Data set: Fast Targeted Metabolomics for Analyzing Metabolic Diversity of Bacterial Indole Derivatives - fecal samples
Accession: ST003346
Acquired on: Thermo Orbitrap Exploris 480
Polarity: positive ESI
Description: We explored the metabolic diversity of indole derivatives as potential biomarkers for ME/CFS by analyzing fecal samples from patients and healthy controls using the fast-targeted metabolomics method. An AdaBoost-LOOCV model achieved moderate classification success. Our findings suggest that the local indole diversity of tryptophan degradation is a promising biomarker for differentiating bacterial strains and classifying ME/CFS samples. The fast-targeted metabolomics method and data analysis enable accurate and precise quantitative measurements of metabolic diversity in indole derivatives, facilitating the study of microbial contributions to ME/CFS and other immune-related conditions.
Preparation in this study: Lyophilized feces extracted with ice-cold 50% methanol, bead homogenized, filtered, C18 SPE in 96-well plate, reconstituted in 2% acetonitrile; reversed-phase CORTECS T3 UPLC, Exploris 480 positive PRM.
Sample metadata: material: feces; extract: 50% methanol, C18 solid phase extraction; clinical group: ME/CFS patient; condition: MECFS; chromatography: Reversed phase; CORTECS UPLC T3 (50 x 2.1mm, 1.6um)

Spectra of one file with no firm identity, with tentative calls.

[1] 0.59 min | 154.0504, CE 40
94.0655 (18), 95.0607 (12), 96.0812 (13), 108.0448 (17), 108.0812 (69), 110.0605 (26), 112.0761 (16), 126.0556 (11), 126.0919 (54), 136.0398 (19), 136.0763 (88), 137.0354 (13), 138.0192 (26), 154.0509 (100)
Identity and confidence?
Ion C7H8NO3+, likely [M+H]+ of C7H7NO3; structure open.

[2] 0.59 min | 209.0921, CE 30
87.0444 (100, C4H7O2+), 101.0601 (4), 109.0764 (7, C6H9N2+), 123.0559 (4, C6H7N2O+ loss of C4H6O2), 123.0922 (90, C7H11N2+ loss of C3H2O3), 132.0483 (24), 137.1079 (8, C8H13N2+ loss of C2O3), 163.0873 (4), 163.0984 (5), 181.0979 (4, C9H13N2O2+ loss of CO), 191.0822 (11, C10H11N2O2+ loss of H2O), 209.0927 (84, C10H13N2O3+ (precursor))
What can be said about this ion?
Ion C10H13N2O3+, likely [M+H]+ of C10H12N2O3; structure open. Confidence 0.79.

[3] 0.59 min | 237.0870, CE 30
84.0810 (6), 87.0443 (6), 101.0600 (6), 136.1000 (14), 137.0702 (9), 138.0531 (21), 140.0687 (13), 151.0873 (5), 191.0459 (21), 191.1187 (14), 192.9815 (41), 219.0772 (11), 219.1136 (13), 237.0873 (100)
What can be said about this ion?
Best ion formula, uncertain: C11H13N2O4+. This scan alone may not settle the call.
